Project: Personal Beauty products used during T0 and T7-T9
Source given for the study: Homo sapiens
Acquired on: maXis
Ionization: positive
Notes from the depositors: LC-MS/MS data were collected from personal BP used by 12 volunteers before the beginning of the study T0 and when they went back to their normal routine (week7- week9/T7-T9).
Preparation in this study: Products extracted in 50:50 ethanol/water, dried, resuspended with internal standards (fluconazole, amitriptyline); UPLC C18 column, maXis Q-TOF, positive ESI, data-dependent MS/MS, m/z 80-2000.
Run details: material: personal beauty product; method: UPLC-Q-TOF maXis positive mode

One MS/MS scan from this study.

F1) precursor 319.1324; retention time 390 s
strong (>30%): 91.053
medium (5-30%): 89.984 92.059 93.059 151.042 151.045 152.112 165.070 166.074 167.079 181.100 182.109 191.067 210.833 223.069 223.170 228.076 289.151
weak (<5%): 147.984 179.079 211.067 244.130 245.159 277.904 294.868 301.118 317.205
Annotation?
Best ion formula, uncertain: C21H19O3+. Estimated probability 0.58.
Assigned peaks: 91.053: C7H7+; 165.070: C13H9+; 181.100: C14H13+
Structure candidates for C21H18O3 [M+H]+, most likely first: 3,4-bis(phenylmethoxy)benzaldehyde, O=Cc1ccc(OCc2ccccc2)c(OCc2ccccc2)c1, p=0.19; benzyl 2-phenylmethoxybenzoate, O=C(OCc1ccccc1)c1ccccc1OCc1ccccc1, p=0.04; other, p=0.77
